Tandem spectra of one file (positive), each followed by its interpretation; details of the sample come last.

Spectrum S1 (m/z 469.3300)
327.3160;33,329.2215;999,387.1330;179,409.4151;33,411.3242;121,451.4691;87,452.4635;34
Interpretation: Best ion formula, uncertain: C28H46NaO4+. A better scan would help confirm this. Some main peaks are unassigned, so the spectrum may be mixed. Elutes at 1883 s.

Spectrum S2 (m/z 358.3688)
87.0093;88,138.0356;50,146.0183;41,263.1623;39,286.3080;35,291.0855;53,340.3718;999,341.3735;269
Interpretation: Best ion formula, uncertain: C22H48NO2+. Elutes at 1884 s.

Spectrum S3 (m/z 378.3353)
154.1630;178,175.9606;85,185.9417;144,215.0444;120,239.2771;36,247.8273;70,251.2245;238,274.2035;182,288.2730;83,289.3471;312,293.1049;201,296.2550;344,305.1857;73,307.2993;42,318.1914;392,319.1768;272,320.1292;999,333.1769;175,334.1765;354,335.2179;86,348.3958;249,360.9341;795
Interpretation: Composition C22H45NNaO2+; not identified further. Another ion of the same compound would help confirm this. Some main peaks are unassigned, so the spectrum may be mixed. Elutes at 1885 s.

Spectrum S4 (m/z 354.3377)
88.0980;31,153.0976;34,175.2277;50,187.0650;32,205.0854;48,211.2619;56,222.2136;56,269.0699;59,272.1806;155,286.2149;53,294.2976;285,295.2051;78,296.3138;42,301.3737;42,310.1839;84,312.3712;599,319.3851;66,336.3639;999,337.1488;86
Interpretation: Best ion formula, uncertain: C22H44NO2+. A better scan would help confirm this. Some main peaks are unassigned, so the spectrum may be mixed. Elutes at 1885 s.

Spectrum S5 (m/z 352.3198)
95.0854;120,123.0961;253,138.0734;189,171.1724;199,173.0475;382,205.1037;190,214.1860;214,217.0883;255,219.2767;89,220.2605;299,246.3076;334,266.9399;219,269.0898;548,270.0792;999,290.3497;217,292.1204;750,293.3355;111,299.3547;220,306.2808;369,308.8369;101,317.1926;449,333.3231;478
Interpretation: Best ion formula, uncertain: C20H43NNaO2+. Another ion of the same compound would help confirm this. Some main peaks are unassigned, so the spectrum may be mixed. Elutes at 1887 s.

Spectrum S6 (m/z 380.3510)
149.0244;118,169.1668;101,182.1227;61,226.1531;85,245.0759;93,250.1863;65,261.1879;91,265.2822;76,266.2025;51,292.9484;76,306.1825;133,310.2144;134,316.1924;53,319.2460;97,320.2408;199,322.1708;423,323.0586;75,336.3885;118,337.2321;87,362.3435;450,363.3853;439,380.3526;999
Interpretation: Best ion formula, uncertain: C22H47NNaO2+. Another ion of the same compound would help confirm this. Elutes at 1887 s.

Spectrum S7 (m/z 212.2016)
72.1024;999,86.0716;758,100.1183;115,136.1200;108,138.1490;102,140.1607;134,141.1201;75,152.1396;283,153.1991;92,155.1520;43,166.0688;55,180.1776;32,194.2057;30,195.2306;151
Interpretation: Best ion formula, uncertain: C13H26NO+. A better scan would help confirm this. Some main peaks are unassigned, so the spectrum may be mixed. Elutes at 1889 s.

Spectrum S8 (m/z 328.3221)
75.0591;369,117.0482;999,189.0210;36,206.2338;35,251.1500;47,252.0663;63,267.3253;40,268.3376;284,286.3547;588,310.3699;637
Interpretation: Best ion formula, uncertain: C20H42NO2+. Some main peaks are unassigned, so the spectrum may be mixed. Elutes at 1890 s.

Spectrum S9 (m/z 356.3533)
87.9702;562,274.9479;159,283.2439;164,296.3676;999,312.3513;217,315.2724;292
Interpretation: Best ion formula, uncertain: C22H46NO2+. Elutes at 1891 s.

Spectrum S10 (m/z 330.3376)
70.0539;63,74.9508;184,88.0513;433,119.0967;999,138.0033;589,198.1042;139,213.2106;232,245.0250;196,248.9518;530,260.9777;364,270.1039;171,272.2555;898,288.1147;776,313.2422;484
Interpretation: Best ion formula, uncertain: C20H44NO2+. A better scan would help confirm this. Some main peaks are unassigned, so the spectrum may be mixed. Elutes at 1892 s.

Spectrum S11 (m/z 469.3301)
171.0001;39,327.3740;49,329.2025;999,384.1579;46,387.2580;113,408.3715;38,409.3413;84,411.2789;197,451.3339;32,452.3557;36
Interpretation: Best ion formula, uncertain: C28H46NaO4+. A better scan would help confirm this. Some main peaks are unassigned, so the spectrum may be mixed. Elutes at 1892 s.

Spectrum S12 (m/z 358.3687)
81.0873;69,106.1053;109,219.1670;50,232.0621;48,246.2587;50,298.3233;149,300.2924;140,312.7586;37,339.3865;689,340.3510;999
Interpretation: Best ion formula, uncertain: C22H48NO2+. Elutes at 1894 s.

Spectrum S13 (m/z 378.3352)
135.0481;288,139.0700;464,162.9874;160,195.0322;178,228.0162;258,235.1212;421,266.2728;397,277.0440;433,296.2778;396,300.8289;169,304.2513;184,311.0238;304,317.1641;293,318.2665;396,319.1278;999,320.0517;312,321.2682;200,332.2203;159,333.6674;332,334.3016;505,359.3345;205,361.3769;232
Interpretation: Composition C22H45NNaO2+; not identified further. Another ion of the same compound would help confirm this. Some main peaks are unassigned, so the spectrum may be mixed. Elutes at 1894 s.

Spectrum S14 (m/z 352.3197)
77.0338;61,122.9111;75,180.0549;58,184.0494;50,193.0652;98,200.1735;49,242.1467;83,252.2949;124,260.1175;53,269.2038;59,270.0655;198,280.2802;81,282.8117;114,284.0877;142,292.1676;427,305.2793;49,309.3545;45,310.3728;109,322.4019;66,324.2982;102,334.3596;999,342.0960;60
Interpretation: Best ion formula, uncertain: C20H43NNaO2+. Another ion of the same compound would help confirm this. Some main peaks are unassigned, so the spectrum may be mixed. Elutes at 1896 s.

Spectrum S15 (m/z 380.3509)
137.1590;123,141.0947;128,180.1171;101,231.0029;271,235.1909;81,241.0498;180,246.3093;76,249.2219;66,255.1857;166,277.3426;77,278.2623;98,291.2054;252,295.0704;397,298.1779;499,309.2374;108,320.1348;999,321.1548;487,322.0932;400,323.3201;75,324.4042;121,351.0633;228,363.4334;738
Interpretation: Best ion formula, uncertain: C22H47NNaO2+. Another ion of the same compound would help confirm this. Some main peaks are unassigned, so the spectrum may be mixed. Elutes at 1897 s.

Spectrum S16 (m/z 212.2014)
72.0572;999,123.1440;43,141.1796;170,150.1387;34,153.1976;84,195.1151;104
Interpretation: Best ion formula, uncertain: C13H26NO+. Elutes at 1899 s.

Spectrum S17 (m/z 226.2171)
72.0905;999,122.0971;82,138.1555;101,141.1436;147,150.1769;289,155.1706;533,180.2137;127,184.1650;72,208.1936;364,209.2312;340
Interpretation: Best ion formula, uncertain: C14H28NO+. A better scan would help confirm this. Some main peaks are unassigned, so the spectrum may be mixed. Elutes at 1899 s.

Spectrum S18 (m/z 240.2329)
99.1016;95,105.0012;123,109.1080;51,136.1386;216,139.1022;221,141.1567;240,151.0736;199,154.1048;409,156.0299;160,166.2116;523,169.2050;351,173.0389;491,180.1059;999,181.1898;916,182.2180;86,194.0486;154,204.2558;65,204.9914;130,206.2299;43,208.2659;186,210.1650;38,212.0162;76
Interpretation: Best ion formula, uncertain: C15H30NO+. A better scan would help confirm this. Some main peaks are unassigned, so the spectrum may be mixed. Elutes at 1900 s.

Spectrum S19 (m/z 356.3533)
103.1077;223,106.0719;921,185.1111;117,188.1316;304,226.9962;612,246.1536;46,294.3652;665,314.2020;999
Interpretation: Best ion formula, uncertain: C22H46NO2+. Some main peaks are unassigned, so the spectrum may be mixed. Elutes at 1901 s.

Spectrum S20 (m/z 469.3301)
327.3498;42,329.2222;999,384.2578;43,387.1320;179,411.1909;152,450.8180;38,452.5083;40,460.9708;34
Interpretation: Best ion formula, uncertain: C28H46NaO4+. A better scan would help confirm this. Some main peaks are unassigned, so the spectrum may be mixed. Elutes at 1902 s.

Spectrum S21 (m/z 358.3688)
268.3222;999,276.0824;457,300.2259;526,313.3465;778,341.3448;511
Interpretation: Composition C22H48NO2+; not identified further. Elutes at 1903 s.

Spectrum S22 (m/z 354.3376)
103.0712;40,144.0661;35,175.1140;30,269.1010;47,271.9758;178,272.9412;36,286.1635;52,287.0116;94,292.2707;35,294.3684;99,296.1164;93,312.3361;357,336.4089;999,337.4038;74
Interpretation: Composition C22H44NO2+; not identified further. A better scan would help confirm this. Some main peaks are unassigned, so the spectrum may be mixed. Elutes at 1904 s.

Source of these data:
Organism or sample type: Homo sapiens
Mass spectrometer: LTQ Orbitrap Velos
Treatment: viral protein NSP2 plasmid
Material: cells
Time: 48 h
Strain: HEK293T
Study: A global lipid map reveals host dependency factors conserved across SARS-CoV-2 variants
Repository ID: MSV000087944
